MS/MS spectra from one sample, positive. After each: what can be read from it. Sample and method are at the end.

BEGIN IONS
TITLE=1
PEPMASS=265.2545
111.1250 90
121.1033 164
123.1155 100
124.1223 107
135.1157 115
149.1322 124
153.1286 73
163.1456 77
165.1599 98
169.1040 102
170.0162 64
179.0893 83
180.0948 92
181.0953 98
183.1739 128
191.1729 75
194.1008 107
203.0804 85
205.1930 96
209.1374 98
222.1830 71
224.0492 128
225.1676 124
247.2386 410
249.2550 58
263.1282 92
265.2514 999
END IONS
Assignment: Tentative composition C18H33O+. This scan alone may not settle the call. Retention 12.5 min.

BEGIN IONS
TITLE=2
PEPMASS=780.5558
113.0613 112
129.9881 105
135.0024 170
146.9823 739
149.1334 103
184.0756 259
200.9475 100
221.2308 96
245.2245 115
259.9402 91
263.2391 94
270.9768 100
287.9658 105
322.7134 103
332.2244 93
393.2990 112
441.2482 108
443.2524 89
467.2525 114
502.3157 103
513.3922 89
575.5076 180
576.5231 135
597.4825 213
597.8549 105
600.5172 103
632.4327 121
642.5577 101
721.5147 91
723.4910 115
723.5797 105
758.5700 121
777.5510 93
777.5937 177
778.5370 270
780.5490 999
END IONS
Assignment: Tentative composition C44H79NO8P+. Confidence 0.55. Retention 13.4 min.
Annotated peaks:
  780.5490 = C44H79NO8P+ (precursor)
  723.4910 = C41H72O8P+
  721.5147 = C42H74O7P+
  575.5076 = C37H67O4+
  467.2525 = C25H40O6P+
  443.2524 = C23H40O6P+
  393.2990 = C24H41O4+
  332.2244 = C20H30NO3+
  263.2391 = C18H31O+
  245.2245 = C18H29+
  184.0756 = C12H10NO+
  149.1334 = C11H17+
  146.9823 = C4H4O4P+
  113.0613 = C6H9O2+

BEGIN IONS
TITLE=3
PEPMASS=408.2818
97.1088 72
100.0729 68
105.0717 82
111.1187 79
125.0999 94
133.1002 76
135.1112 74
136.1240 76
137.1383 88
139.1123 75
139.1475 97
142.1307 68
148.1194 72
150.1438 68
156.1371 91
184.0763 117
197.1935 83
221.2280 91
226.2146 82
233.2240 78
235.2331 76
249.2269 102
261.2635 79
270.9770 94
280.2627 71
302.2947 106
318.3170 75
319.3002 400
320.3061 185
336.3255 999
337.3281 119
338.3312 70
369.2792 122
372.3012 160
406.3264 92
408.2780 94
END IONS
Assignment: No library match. No confident formula. Neutral losses: HCl to 372.3012. Fragments with one fitting formula: 139.1475 C10H19+, 135.1112 C5H15N2O2+. Retention 13.0 min.

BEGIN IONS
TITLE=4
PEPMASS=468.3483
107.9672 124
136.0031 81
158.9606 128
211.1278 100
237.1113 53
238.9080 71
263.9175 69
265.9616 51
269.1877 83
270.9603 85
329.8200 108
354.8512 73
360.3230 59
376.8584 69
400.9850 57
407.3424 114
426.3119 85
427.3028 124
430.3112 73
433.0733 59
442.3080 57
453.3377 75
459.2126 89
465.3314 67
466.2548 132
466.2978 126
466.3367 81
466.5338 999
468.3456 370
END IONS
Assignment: Tentative composition C28H47NNaO3+. Another ion of the same compound would help confirm this. Much of the strong signal is not assigned to this ion. Retention 13.3 min.

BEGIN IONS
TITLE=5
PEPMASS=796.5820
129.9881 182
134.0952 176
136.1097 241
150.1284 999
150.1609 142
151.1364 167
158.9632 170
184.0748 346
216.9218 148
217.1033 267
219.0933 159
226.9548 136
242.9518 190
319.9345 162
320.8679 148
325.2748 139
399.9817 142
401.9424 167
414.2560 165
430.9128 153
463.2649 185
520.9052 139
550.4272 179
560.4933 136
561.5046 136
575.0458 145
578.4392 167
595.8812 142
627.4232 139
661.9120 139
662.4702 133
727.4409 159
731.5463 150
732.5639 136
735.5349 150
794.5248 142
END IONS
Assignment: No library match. No confident formula. Neutral losses: CH2O2 + H2O to 732.5639. Fragments with one fitting formula: 150.1284 C10H16N+. Retention 13.8 min.

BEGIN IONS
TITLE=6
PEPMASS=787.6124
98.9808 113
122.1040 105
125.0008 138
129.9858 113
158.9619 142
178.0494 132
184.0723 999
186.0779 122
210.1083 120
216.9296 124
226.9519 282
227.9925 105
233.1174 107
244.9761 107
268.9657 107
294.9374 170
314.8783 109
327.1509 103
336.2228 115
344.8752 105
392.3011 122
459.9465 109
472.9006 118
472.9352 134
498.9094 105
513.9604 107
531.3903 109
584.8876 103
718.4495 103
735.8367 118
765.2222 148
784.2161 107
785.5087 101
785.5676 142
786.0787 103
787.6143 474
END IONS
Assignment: Tentative composition C44H85NO8P+. What was isolated is the M+1 isotope of that ion. Retention 14.5 min.

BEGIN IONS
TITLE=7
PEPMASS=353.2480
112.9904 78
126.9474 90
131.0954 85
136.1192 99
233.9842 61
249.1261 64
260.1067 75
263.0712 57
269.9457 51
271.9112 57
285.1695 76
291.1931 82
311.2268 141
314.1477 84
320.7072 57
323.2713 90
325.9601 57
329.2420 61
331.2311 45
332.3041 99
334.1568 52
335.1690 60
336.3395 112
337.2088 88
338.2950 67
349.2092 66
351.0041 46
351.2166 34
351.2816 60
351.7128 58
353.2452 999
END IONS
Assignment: The ion is C22H34NaO2+. Another ion of the same compound would help confirm this. Retention 12.0 min.

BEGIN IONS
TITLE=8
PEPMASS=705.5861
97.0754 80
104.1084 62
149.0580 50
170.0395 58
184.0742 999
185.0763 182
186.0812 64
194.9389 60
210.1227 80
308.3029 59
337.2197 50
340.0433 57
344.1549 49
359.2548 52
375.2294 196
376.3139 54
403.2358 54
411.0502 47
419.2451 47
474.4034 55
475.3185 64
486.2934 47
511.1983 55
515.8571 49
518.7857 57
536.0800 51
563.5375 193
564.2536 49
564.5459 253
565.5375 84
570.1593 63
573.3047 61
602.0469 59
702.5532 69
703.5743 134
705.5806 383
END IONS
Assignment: Tentatively the lipid SM 34:0;O2 (C39H81N2O6P, [M+H]+). This scan alone may not settle the call. Confidence 0.59. Retention 12.0 min.
Annotated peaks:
  474.4034 = C27H57NO3P+
  210.1227 = C8H21NO3P+
  149.0580 = C9H9O2+
  104.1084 = C5H14NO+
  97.0754 = C5H9N2+

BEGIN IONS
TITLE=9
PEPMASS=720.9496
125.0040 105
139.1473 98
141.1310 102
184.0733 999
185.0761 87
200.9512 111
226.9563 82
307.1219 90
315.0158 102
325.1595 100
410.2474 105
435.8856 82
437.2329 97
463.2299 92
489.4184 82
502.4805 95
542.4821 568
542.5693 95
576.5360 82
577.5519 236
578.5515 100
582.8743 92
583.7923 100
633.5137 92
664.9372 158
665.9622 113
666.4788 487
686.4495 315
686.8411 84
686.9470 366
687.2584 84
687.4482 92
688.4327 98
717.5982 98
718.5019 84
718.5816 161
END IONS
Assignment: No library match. No confident formula. Fragments with one fitting formula: 139.1473 C10H19+. Retention 12.9 min.

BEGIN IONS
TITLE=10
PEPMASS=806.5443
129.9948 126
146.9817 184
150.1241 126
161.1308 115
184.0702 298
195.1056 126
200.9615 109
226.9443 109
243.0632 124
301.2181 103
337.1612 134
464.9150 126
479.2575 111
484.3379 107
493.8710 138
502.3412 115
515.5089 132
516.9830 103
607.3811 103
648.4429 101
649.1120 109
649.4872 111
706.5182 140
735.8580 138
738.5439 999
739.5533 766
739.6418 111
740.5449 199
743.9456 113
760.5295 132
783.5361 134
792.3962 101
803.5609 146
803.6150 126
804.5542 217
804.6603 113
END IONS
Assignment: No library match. No confident formula. Neutral losses: CH2O2 to 760.5295. Retention 13.9 min.

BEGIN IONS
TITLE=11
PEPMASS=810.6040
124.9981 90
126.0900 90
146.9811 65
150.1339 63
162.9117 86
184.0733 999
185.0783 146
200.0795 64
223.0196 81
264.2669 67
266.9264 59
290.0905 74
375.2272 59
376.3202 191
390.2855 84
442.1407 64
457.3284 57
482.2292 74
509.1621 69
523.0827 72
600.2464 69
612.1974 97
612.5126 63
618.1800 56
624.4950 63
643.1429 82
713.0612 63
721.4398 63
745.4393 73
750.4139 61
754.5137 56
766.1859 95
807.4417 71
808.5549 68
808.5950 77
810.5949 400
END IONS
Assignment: C46H85NO8P+; most likely C46H84NO8P as [M+H]+. No structure assigned. Confidence 0.79. Retention 12.0 min.
Annotated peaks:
  810.5949 = C46H85NO8P+ (precursor)
  624.4950 = C33H71NO7P+
  376.3202 = C24H42NO2+
  264.2669 = C18H34N+
  126.0900 = C7H12NO+
  124.9981 = C2H6O4P+

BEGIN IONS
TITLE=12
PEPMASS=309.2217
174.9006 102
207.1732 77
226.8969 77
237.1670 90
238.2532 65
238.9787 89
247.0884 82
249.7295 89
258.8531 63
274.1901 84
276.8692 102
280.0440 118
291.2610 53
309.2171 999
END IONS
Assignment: The ion is C20H30NaO+. Another ion of the same compound would help confirm this. Retention 12.1 min.

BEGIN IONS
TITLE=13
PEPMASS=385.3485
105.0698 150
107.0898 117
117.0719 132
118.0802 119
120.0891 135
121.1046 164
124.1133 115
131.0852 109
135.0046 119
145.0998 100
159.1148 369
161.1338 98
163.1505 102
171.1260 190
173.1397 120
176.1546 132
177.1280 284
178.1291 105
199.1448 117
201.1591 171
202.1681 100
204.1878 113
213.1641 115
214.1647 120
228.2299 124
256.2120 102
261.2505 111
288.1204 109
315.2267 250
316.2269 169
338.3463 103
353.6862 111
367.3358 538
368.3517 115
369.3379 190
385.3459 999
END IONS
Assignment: Tentative composition C27H45O+. Retention 12.7 min.

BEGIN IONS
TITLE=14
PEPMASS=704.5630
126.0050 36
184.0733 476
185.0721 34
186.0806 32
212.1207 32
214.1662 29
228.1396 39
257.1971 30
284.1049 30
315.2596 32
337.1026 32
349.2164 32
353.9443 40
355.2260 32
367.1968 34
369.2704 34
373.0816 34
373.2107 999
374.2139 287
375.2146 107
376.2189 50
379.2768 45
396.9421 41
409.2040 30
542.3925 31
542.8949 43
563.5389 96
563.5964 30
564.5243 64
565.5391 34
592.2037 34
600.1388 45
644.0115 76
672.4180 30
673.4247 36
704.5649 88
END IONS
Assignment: Tentative composition C39H79NO7P+. Confidence 0.58. Retention 11.6 min.
Annotated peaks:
  704.5649 = C39H79NO7P+ (precursor)
  563.5389 = C37H71O3+

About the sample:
Source given for the study: mixed oral bacterial isolates
MS platform: maXis
Preparation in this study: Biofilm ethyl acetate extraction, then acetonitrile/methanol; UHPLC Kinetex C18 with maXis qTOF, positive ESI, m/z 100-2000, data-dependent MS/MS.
Material: biofilm extract
Study: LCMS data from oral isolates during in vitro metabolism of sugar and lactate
